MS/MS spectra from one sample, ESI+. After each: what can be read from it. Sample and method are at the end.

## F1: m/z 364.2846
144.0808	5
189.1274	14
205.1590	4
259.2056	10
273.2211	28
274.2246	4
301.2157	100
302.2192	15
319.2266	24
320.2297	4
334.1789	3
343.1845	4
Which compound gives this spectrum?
C22H38NO3+; most likely C22H34O3 as [M+NH4]+. No structure assigned. Retention time: 9.5 min.

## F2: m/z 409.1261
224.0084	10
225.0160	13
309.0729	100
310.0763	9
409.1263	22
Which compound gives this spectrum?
Fragments: 309.0729 C16H14NaO5+, 225.0160 C11H6NaO4+. [M+Na]+ of C21H22O7; probably CC=C(C)C(=O)OC(COc1c2occc2cc2ccc(=O)oc12)C(C)(C)O or a near isomer. Likely class: Coumarins and derivatives. Retention time: 9.6 min.
Chance of each structure for C21H22O7 [M+Na]+: CC=C(C)C(=O)OC(COc1c2occc2cc2ccc(=O)oc12)C(C)(C)O: 14%; CC=C(C)C(=O)OC(C)(C)C(O)COc1c2occc2cc2ccc(=O)oc12: 6%; not listed: 80%

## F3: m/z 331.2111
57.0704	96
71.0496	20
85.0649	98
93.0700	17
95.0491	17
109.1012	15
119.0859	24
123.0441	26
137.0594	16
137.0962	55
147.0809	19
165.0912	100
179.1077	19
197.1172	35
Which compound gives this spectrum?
Best ion formula, uncertain: C17H31O6+. This spectrum alone may not be enough to confirm it. Retention time: 9.6 min.

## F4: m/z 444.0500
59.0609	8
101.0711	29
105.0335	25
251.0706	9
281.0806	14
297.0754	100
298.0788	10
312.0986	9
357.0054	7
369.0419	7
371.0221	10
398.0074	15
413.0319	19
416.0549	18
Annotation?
Tentative formulas, best first: C19H14N3O8S+ (score 0.83, explains 92%). Under C19H14N3O8S+: fragments: 297.0754 C17H13O5+, 105.0335 C7H5O+. Losses from the precursor: CO to 416.0549, C2H6O to 398.0074. Retention time: 9.7 min.

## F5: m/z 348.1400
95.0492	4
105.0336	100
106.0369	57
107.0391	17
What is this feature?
Tentative formulas, best first: C13H22N3O8+ (score 0.56, explains 75%). If right, neutral C13H21N3O8, [M+H]+. Retention time: 9.7 min.

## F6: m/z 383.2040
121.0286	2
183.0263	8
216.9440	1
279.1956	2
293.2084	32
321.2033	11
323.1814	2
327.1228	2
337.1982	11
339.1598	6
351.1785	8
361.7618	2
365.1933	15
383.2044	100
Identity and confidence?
Tentatively CCCCCCCCCCC(C(=O)O)C(O)(CCC(=O)OC)C(=O)O or a related isomer (C18H32O7, [M+Na]+). Likely class: Carboxylic acids and derivatives. Retention time: 9.7 min.
Chance of each structure for C18H32O7 [M+Na]+: CCCCCCCCCCC(C(=O)O)C(O)(CCC(=O)OC)C(=O)O: 28%; 2-(6-ethoxycarbonylundecan-6-yl)-2-hydroxybutanedioic acid, CCCCCC(CCCCC)(C(=O)OCC)C(O)(CC(=O)O)C(=O)O: 6%; 3,5-diethyl-4-hydroxyundecane-2,3,4-tricarboxylic acid, CCCCCCC(CC)(C(=O)O)C(O)(C(=O)O)C(CC)(CC)C(=O)O: 3%; not listed: 63%

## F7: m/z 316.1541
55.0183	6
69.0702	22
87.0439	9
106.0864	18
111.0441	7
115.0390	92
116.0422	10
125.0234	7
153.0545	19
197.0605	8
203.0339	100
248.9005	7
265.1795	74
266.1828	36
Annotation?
Best ion formula, uncertain: C18H22NO4+. This scan alone may not settle the call. Retention time: 9.7 min.

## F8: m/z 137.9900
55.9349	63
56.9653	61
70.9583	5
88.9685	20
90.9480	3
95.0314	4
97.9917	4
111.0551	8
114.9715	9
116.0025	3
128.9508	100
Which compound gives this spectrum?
Likely inorganic or metal-containing ion. Retention time: 9.7 min.

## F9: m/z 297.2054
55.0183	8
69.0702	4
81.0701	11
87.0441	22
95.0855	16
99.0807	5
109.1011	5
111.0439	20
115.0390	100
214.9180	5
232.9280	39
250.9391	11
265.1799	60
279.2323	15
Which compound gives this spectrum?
Best ion formula, uncertain: C17H29O4+. Retention time: 9.7 min.

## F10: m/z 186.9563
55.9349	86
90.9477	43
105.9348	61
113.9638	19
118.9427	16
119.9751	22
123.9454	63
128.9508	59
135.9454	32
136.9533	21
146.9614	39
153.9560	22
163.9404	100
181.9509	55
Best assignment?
Likely inorganic or metal-containing ion. Retention time: 9.7 min.

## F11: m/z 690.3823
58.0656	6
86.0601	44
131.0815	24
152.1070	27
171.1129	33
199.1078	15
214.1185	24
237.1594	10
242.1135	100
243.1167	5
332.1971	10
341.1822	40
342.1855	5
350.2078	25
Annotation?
Small ions: 171.1129 C8H15N2O2+, 152.1070 C9H14NO+, 131.0815 C5H11N2O2+, 86.0601 C4H8NO+, 58.0656 C3H8N+. Retention time: 9.8 min.

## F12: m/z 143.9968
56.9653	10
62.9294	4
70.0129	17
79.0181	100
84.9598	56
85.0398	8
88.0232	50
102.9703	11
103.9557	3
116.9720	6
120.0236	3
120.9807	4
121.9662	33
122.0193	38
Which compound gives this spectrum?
Small ions: 79.0181 C5H3O+. Retention time: 9.8 min.

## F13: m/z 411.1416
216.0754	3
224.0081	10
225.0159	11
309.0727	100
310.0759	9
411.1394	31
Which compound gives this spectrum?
Fragments: 309.0727 C16H14NaO5+, 225.0159 C11H6NaO4+. Tentatively Heraclenol 2'-(3-methylbutanoate), CC(C)CC(=O)OC(COc1c2occc2cc2ccc(=O)oc12)C(C)(C)O or a related isomer (C21H24O7, [M+Na]+). Likely class: Coumarins and derivatives. Retention time: 9.8 min.
Chance of each structure for C21H24O7 [M+Na]+: Heraclenol 2'-(3-methylbutanoate), CC(C)CC(=O)OC(COc1c2occc2cc2ccc(=O)oc12)C(C)(C)O: 11%; not listed: 89%

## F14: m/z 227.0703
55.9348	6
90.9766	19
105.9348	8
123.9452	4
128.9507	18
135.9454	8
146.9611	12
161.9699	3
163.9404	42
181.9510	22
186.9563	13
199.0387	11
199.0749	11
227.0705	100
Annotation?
Fragment formulas: 199.0749 C13H11O2+, 199.0387 C12H7O3+. Best ion formula, uncertain: C14H11O3+. Some main peaks are unassigned, so the spectrum may be mixed. Retention time: 9.8 min.

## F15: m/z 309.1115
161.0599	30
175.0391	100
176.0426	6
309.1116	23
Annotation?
Best ion formula, uncertain: C19H17O4+. Retention time: 9.9 min.
Chance of each structure for C19H16O4 [M+H]+: O-Methylpongamol, COC(=CC(=O)c1ccc2occc2c1OC)c1ccccc1: 19%; COc1ccc(C=CC(=O)c2ccc3occc3c2OC)cc1 (in silico): 11%; not listed: 70%

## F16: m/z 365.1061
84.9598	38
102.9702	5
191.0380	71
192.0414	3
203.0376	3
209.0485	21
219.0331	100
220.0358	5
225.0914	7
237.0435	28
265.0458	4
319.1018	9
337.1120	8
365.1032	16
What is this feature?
Tentative formulas, best first: C15H23N2NaO3PS+ (score 0.18, explains 91%). Retention time: 9.9 min.

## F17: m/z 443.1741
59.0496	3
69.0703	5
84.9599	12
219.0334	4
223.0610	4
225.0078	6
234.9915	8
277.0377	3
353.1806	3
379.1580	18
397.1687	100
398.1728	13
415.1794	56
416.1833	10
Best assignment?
Losses from the precursor: CO to 415.1794, CH2O2 to 397.1687, CH2O2 + H2O to 379.1580. Retention time: 9.9 min.

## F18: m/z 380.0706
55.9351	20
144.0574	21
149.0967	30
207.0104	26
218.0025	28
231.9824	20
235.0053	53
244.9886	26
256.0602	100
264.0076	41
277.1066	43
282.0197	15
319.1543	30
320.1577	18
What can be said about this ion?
Tentative formulas, best first: C16H15FN3O5S+ (score 0.39, explains 82%). Small ions: 149.0967 C10H13O+. Retention time: 9.9 min.

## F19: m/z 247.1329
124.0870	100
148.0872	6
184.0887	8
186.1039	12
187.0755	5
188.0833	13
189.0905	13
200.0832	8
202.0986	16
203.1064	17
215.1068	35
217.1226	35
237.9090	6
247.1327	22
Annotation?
Composition C15H19O3+; not identified further. Retention time: 9.9 min.

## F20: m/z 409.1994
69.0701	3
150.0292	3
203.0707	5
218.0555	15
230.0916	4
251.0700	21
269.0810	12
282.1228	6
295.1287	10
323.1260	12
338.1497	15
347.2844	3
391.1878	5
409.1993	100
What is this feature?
Small ions: 150.0292 C6H4N3O2+, 69.0701 C5H9+. Retention time: 9.9 min.

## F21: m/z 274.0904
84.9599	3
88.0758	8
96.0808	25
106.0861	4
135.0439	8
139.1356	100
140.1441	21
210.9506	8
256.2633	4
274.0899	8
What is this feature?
Small ions: 96.0808 C6H10N+, 88.0758 C4H10NO+. Retention time: 9.9 min.

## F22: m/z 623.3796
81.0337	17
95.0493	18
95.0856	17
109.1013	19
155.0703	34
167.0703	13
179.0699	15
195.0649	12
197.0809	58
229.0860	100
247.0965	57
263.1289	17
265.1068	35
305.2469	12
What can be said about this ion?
Tentative formulas, best first: C34H55O10+ (score 0.74, explains 100%). Small ions: 155.0703 C8H11O3+, 109.1013 C8H13+, 95.0856 C7H11+, 95.0493 C6H7O+, 81.0337 C5H5O+. Retention time: 10.0 min.

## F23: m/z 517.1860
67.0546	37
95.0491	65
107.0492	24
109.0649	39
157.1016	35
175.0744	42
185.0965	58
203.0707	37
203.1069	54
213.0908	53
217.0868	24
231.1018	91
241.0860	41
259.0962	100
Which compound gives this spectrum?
Best ion formula, uncertain: C30H29O8+. Retention time: 10.0 min.

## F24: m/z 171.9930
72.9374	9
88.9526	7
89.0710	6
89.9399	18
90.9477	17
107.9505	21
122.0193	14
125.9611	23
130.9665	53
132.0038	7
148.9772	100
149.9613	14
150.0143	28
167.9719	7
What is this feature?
Likely inorganic or metal-containing ion. Retention time: 10.0 min.

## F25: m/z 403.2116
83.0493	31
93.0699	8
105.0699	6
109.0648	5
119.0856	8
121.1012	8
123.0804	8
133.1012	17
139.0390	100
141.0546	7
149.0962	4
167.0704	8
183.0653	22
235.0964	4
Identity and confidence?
Peaks explained: 139.0390 C7H7O3+, 83.0493 C5H7O+. C23H31O6+; most likely C23H30O6 as [M+H]+. No structure assigned. Likely class: Pyrans. Retention time: 10.0 min.
Chance of each structure: COc1cc(=O)oc(C2(C)OC2C(C)=CC(C)=CC2(C)OC(C)C3(C)OC23)c1C as [M+H]+: 18%; COc1cc(=O)oc(C(C)=CC(C)(O)C(O)C(C)=CC2(C)OC(C)C3(C)OC23)c1C as [M+H-H2O]+: 5%; COc1cc(=O)oc(C(C)(O)C(O)C(C)=CC(C)=CC2(C)OC(C)C3(C)OC23)c1C as [M+H-H2O]+: 5%; not listed: 72%

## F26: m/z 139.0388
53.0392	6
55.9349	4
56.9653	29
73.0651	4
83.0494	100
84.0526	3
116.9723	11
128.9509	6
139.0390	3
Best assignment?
Main product ions: 83.0494 C5H7O+, 53.0392 C4H5+. Best ion formula, uncertain: C7H7O3+. Retention time: 10.1 min.

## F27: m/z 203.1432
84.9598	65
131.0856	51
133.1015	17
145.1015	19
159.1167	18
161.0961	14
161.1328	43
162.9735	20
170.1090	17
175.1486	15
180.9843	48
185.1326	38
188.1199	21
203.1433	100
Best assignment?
Peaks explained: 185.1326 C14H17+, 161.1328 C12H17+, 145.1015 C11H13+, 131.0856 C10H11+. Composition C14H19O+; not identified further. Retention time: 10.1 min.

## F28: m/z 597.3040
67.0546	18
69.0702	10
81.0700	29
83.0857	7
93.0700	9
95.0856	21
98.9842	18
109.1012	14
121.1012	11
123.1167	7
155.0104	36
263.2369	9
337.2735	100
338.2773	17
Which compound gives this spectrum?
Main product ions: 337.2735 C21H37O3+, 155.0104 C3H8O5P+, 98.9842 H4O4P+, 95.0856 C7H11+, 81.0700 C6H9+, 67.0546 C5H7+. Tentatively the lipid LPI 18:2 (C27H49O12P, [M+H]+). Retention time: 10.1 min.

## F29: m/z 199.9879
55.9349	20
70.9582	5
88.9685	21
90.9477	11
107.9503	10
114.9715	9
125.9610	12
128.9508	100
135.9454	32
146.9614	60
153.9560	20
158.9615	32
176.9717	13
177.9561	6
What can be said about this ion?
Likely inorganic or metal-containing ion. Retention time: 10.1 min.

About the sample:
MS platform: Q-Exactive plus
Preparation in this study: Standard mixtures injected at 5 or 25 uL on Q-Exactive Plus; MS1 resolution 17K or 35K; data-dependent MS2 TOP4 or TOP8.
Sample metadata: material: NIH standard mixture; dose: concentration level 1; run type: standard; method: MS1 resolution 35K, TOP4
Title: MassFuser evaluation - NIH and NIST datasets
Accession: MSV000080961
